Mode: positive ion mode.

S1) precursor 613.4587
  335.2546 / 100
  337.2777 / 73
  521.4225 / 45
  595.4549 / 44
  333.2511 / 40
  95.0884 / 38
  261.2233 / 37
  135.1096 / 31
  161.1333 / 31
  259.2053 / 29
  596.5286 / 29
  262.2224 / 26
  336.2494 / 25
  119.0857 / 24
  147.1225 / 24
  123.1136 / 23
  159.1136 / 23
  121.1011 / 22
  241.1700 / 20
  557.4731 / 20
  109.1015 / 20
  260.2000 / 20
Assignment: Tentative composition C37H61N2O5+. Estimated probability 0.53. Observed at 23.4 min.
Peaks: m/z 557.4731 C35H61N2O3+ (loss of C2O2); m/z 521.4225 C32H57O5+ (loss of C5H4N2); m/z 336.2494 C20H34NO3+; m/z 333.2511 C20H33N2O2+; m/z 261.2233 C18H29O+; m/z 260.2000 C17H26NO+; m/z 259.2053 C18H27O+; m/z 241.1700 C16H21N2+; m/z 161.1333 C12H17+; m/z 159.1136 C7H15N2O2+; m/z 121.1011 C9H13+; m/z 119.0857 C9H11+; m/z 109.1015 C8H13+

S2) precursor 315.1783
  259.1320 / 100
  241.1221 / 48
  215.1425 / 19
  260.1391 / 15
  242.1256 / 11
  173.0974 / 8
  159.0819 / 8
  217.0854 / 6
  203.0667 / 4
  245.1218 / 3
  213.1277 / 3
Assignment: Likely calcium adduct ion: CaC13H32O4Na+. Estimated probability 0.67. Observed at 16.1 min.

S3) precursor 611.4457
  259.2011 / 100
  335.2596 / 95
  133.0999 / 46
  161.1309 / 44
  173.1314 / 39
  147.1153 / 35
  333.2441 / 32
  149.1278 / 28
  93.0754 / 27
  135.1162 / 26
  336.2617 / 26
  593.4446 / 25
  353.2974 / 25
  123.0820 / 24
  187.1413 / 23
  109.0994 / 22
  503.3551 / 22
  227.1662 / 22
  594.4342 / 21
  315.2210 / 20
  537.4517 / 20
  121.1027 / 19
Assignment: Tentative composition C42H59O3+. Estimated probability 0.58. Observed at 24.1 min.
Ranked candidates for C42H58O3 [M+H]+: Rhodobacterioxanthin, COC(C)(C)CC=CC(C)=CC=CC(C)=CC=CC(C)=CC=CC=C(C=O)C=CC=C(C)C=CC=C(C)C=CCC(C)(C)OC: 0.32; something else: 0.68
Peaks: m/z 503.3551 C34H47O3+ (loss of C8H12); m/z 335.2596 C21H35O3+; m/z 333.2441 C21H33O3+; m/z 227.1662 C13H23O3+; m/z 173.1314 C13H17+; m/z 161.1309 C12H17+; m/z 147.1153 C11H15+; m/z 135.1162 C10H15+; m/z 133.0999 C10H13+; m/z 123.0820 C8H11O+; m/z 121.1027 C9H13+; m/z 109.0994 C8H13+

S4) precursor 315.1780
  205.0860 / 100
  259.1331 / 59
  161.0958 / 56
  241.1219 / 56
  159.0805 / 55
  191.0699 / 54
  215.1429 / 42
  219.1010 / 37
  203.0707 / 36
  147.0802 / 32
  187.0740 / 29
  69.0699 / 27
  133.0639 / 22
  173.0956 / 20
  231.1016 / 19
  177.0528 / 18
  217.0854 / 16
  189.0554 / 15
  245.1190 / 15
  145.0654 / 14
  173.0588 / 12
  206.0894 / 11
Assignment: Likely calcium adduct ion: CaC13H32O4Na+. Estimated probability 0.65. Observed at 15.6 min.

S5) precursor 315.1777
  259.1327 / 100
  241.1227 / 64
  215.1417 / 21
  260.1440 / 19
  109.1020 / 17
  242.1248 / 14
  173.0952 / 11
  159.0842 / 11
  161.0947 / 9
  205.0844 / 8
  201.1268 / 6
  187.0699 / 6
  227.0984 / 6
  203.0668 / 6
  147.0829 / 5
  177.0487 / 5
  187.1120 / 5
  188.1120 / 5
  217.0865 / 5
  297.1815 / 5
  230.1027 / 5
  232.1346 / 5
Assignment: Likely calcium adduct ion: CaC13H32O4Na+. Estimated probability 0.67. Observed at 16.0 min.

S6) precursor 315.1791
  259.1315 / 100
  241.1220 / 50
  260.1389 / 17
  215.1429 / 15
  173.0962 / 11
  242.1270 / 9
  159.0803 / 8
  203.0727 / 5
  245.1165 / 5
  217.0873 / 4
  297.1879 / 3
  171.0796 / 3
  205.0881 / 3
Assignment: Likely calcium adduct ion: CaC13H32O4Na+. Estimated probability 0.67. Observed at 16.0 min.

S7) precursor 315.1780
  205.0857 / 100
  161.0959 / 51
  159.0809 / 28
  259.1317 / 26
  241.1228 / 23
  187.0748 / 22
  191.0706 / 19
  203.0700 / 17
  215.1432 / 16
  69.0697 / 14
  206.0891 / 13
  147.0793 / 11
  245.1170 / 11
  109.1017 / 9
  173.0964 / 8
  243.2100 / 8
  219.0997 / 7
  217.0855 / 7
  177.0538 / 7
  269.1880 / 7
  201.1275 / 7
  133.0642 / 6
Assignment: Likely calcium adduct ion: CaC13H32O4Na+. Estimated probability 0.65. Observed at 15.3 min.

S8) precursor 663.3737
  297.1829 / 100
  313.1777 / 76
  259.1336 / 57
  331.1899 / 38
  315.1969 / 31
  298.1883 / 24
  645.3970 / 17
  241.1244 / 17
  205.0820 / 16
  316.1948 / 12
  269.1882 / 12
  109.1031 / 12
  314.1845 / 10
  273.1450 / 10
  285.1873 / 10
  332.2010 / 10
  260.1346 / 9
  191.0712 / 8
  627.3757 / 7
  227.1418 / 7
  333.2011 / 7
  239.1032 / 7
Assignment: Tentative composition C36H55O11+. Another ion of the same compound would help confirm this. Estimated probability 0.55. Observed at 16.4 min.
Peaks: m/z 331.1899 C20H27O4+; m/z 315.1969 C20H27O3+; m/z 313.1777 C20H25O3+; m/z 297.1829 C20H25O2+; m/z 285.1873 C19H25O2+; m/z 273.1450 C17H21O3+; m/z 269.1882 C19H25O+; m/z 259.1336 C16H19O3+; m/z 241.1244 C16H17O2+; m/z 227.1418 C16H19O+; m/z 191.0712 C11H11O3+

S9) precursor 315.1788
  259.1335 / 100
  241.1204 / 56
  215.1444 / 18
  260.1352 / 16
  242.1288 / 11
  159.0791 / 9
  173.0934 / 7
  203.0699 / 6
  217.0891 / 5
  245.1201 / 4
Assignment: Likely calcium adduct ion: CaC13H32O4Na+. Estimated probability 0.67. Observed at 16.0 min.

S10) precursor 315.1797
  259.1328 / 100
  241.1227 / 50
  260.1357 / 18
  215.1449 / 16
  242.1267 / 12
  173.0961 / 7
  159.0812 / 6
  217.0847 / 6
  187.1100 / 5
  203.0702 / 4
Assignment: Likely calcium adduct ion: CaC13H32O4Na+. Estimated probability 0.67. Observed at 16.1 min.

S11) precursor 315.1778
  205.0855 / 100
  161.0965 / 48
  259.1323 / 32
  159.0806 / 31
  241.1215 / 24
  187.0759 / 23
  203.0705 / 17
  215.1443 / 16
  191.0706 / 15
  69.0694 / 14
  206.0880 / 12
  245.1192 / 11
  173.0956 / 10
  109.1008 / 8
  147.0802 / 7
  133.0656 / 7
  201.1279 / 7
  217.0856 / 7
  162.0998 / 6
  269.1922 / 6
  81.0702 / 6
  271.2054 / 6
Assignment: Likely calcium adduct ion: CaC13H32O4Na+. Estimated probability 0.65. Observed at 15.3 min.

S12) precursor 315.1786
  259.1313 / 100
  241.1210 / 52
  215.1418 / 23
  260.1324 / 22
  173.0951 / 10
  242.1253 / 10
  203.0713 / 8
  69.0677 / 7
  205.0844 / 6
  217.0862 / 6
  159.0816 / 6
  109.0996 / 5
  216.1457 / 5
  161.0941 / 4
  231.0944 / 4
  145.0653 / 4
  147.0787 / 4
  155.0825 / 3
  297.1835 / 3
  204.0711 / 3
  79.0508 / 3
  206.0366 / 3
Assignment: Likely calcium adduct ion: CaC13H32O4Na+. Estimated probability 0.67. Observed at 16.0 min.

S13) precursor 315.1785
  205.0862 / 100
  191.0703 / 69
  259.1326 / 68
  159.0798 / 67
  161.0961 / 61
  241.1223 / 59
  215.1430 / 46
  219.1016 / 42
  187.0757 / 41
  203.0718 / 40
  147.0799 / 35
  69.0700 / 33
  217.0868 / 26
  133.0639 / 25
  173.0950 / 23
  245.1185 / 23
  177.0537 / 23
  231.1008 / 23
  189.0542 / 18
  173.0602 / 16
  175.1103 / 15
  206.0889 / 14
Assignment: Likely calcium adduct ion: CaC13H32O4Na+. Estimated probability 0.65. Observed at 15.6 min.

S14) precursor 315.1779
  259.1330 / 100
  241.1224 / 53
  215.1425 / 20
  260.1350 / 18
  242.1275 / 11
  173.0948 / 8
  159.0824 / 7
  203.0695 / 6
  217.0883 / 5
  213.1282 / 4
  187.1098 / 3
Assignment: Likely calcium adduct ion: CaC13H32O4Na+. Estimated probability 0.67. Observed at 16.1 min.

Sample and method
Species: Eremophila rugosa
Acquired on: micrOTOF-Q II
Preparation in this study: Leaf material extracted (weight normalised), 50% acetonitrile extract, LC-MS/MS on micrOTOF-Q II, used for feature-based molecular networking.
This injection: phylogenetic clade: h14; material: leaf extract; setting: eremean
Project: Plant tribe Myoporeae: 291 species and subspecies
